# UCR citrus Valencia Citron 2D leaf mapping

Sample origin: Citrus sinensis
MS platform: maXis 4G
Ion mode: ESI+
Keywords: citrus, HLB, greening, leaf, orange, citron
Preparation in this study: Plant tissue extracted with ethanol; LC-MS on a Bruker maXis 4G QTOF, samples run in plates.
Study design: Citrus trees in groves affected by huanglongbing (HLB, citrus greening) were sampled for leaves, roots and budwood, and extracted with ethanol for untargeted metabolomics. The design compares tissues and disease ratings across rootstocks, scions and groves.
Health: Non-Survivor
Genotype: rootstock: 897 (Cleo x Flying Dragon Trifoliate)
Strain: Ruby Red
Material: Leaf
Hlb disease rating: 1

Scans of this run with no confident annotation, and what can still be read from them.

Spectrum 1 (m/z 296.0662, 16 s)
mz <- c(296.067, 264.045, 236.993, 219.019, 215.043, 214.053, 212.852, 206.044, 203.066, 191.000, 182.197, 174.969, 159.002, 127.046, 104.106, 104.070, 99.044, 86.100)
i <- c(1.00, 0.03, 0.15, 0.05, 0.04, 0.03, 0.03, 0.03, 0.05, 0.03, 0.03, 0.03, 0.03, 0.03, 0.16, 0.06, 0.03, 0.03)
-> Neutral losses: C3H9N to 236.993. Small ions: 99.044 C5H7O2+. No formula scored well. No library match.

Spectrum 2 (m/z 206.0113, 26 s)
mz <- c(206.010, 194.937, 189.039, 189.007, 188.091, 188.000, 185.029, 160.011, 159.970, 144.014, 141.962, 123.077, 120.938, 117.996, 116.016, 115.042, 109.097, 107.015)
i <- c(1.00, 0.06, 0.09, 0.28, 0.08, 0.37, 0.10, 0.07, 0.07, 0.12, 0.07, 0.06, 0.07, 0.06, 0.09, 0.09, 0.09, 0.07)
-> Neutral losses: H2O to 188.000, C2H6O to 159.970. No formula scored well. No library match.

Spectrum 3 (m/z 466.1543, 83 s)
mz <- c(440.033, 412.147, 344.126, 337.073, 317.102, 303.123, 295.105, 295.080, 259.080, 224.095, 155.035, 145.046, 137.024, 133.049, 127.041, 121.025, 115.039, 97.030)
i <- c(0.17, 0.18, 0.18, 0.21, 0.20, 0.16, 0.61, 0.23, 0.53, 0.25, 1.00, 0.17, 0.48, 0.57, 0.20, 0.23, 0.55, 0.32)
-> Ion formula probably C18H28NO13+. This scan alone may not settle the call.

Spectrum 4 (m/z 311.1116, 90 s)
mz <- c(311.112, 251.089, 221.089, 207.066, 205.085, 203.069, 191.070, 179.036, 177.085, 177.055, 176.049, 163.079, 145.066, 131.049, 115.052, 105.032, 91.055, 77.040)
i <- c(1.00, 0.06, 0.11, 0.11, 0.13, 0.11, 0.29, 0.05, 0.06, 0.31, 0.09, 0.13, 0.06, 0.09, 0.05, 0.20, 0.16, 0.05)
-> Ion formula probably C15H19O7+. This scan alone may not settle the call.

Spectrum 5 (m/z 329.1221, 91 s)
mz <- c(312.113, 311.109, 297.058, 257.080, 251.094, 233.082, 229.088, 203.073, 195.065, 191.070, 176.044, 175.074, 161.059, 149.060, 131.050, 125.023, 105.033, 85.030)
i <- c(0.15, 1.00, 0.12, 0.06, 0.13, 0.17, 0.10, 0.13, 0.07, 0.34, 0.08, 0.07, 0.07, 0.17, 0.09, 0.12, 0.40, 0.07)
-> Ion formula probably C15H21O8+. This scan alone may not settle the call.

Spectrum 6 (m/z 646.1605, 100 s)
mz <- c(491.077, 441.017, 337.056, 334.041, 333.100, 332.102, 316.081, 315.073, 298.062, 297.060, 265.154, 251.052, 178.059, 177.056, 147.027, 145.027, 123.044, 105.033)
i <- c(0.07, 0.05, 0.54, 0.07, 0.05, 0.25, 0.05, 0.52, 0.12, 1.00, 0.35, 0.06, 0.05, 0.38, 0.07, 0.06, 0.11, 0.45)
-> Ion formula probably C26H32NO18+. This ion alone may not settle the call.
Peaks: 105.033 C7H5O+ | 123.044 C7H7O2+ | 297.060 C13H13O8+ | 315.073 C16H13NO6+• | 316.081 C16H14NO6+ | 334.041 C11H12NO11+ | 337.056 C15H13O9+

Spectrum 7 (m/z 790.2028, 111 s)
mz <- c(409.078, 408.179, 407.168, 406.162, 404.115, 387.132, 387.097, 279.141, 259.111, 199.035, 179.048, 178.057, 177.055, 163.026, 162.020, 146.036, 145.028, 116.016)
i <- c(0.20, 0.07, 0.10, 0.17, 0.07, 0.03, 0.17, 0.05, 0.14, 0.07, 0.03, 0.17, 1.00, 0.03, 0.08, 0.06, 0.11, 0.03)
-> Likely O-Feruloylgalactaric acid, COc1cc(C=CC(=O)OC(C(=O)O)C(O)C(O)C(O)C(=O)O)ccc1O or a close isomer (C16H18O11, [2M+NH4]+). This ion alone may not settle the call.
Peaks: 145.028 C9H5O2+ | 177.055 C10H9O3+ | 259.111 C19H15O+ | 406.162 C21H26O8+• | 407.168 C21H27O8+ | 408.179 C24H26NO5+ | 409.078 C21H15NO8+•

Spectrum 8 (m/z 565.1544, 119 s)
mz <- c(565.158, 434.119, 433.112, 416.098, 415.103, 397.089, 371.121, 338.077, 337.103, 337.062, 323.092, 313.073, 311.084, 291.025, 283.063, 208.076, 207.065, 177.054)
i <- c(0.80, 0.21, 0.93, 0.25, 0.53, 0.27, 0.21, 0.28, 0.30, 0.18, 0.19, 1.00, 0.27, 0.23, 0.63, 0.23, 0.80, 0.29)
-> C26H29O14+; most likely C26H28O14 as [M+H]+. No structure assigned.

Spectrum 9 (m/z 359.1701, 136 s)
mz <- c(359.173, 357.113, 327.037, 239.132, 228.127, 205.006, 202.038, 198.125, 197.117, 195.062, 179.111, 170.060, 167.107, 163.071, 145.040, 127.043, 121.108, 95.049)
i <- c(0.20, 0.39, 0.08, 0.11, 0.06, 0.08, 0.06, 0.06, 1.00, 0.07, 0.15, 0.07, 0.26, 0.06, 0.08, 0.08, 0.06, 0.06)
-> Ion formula probably C17H27O8+.
Peaks: 95.049 C6H7O+ | 167.107 C10H15O2+ | 197.117 C11H17O3+ | 359.173 C17H27O8+ (precursor)

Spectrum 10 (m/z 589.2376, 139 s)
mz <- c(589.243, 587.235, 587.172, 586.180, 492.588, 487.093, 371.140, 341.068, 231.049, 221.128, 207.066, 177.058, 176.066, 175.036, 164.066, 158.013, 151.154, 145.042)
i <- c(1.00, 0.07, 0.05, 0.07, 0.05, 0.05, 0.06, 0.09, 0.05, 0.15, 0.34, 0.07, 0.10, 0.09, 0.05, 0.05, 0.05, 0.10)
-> No formula scored well. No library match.

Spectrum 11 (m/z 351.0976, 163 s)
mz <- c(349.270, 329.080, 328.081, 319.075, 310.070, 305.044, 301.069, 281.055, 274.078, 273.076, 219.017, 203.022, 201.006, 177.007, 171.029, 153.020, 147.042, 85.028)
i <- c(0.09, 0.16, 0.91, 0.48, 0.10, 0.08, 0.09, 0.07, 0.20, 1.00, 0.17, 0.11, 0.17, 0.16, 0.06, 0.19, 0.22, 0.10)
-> Small ions: 171.029 C7H7O5+, 85.028 C4H5O2+. No formula scored well. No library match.

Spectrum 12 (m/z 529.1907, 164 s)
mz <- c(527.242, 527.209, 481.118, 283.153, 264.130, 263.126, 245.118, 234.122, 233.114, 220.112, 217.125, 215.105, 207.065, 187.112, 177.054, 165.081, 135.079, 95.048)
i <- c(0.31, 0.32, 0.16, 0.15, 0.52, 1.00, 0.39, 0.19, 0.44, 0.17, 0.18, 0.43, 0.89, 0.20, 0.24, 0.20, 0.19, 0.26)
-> No formula scored well. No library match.

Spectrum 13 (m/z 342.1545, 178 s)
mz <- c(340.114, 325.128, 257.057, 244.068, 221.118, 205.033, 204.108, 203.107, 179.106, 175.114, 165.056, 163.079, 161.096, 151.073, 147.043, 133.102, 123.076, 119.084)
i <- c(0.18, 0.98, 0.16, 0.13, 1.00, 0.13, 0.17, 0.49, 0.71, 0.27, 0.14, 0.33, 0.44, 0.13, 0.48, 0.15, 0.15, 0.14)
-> Composition C16H24NO7+; not identified further.

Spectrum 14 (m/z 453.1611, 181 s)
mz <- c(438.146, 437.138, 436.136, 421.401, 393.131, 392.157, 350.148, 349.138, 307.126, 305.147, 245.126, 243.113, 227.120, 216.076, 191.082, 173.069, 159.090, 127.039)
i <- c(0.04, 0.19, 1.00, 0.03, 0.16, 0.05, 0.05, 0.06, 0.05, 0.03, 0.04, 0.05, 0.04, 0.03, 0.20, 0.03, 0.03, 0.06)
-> Small ions: 127.039 C6H7O3+. No formula scored well. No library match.

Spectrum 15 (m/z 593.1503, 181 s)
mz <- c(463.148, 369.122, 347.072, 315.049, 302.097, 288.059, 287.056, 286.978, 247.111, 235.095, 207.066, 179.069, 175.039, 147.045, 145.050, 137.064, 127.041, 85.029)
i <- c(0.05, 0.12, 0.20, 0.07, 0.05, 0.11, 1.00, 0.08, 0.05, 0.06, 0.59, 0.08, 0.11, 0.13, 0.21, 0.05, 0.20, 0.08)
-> C27H29O15+; most likely C27H28O15 as [M+H]+. No structure assigned.

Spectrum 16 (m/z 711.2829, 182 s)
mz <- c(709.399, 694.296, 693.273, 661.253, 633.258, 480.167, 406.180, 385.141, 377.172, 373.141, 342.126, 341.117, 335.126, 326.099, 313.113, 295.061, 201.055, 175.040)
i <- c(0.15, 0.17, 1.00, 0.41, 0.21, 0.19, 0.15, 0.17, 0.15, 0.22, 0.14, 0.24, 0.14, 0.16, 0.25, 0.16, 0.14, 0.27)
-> Ion formula probably C32H48NaO16+.
Peaks: 175.040 C10H7O3+ | 313.113 C11H21O10+ | 326.099 C15H18O8+• | 335.126 C19H20NaO4+ | 341.117 C23H17O3+ | 377.172 C22H26NaO4+ | 693.273 C32H46NaO15+ (loss of H2O)

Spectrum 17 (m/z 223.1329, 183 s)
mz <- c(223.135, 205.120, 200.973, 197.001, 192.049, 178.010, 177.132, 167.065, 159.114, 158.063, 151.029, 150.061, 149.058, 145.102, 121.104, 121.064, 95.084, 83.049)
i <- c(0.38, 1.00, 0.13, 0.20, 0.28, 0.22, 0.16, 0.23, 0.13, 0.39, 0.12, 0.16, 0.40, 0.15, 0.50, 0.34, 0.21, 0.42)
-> Composition C13H19O3+; not identified further.

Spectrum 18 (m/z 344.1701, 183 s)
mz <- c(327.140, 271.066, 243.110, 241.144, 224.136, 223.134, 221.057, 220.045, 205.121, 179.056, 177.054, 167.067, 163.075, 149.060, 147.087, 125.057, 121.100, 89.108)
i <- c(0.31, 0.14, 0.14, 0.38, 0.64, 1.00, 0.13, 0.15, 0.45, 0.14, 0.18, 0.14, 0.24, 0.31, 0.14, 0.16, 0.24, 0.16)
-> No formula scored well. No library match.

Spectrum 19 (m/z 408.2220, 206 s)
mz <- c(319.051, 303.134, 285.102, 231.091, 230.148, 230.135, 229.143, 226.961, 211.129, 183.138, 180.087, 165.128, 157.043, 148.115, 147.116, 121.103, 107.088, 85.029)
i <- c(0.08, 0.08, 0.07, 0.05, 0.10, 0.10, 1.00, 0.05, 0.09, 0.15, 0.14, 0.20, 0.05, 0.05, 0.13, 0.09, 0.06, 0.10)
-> Small ions: 165.128 C11H17O+. Candidate ion formulas, none certain: C18H34NO9+ (score 0.10, explains 35%). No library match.

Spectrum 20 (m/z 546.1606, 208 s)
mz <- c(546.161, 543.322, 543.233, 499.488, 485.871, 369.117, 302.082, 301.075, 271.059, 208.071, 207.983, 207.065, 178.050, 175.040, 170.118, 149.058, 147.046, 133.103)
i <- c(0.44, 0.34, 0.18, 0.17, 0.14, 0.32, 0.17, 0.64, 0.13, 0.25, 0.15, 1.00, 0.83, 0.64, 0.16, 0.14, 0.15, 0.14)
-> Ion formula probably C26H28NO12+.

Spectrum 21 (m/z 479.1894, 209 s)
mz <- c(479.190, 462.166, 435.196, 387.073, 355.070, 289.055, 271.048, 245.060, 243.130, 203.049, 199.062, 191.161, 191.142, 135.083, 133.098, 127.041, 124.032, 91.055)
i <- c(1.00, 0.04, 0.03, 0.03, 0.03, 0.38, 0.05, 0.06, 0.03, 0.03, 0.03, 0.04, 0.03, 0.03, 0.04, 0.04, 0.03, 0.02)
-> Ion formula probably C22H32NaO10+. This ion alone may not settle the call.
Peaks: 91.055 C7H7+ | 191.142 C13H19O+ | 245.060 C17H9O2+ | 289.055 C11H13O9+ | 479.190 C22H32NaO10+ (precursor)

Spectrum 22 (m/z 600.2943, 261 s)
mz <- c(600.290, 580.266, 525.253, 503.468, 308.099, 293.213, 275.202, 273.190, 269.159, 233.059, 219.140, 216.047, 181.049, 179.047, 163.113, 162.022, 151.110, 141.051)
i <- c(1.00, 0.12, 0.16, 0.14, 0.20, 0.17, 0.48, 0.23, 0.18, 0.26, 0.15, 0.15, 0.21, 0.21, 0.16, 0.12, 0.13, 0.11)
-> No formula scored well. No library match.

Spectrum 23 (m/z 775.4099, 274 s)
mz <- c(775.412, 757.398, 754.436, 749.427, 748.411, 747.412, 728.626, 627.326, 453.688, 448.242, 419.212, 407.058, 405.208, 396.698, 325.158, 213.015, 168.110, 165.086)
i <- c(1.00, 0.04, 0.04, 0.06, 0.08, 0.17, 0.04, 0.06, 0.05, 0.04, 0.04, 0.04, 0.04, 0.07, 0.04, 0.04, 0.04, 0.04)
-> C38H56N8NaO8+; most likely C38H56N8O8 as [M+Na]+. No structure assigned. This ion alone may not settle the call.
Peaks: 168.110 C6H15N3NaO+ | 405.208 C15H29N6O7+ | 757.398 C38H54N8NaO7+ (loss of H2O) | 775.412 C38H56N8NaO8+ (precursor)

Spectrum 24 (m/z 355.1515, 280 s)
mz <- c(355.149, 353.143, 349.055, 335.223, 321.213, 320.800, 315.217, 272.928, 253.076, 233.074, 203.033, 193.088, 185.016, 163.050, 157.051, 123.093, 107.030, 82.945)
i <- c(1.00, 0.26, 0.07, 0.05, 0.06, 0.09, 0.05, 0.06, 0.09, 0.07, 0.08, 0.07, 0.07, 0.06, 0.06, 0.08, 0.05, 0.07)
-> Small ions: 157.051 C8H5N4+. No formula scored well. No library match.

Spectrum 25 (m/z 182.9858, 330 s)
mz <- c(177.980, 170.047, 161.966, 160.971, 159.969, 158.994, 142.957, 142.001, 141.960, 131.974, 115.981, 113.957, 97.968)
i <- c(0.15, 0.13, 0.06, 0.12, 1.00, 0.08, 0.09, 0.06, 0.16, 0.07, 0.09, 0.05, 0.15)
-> Likely inorganic or metal-containing ion.
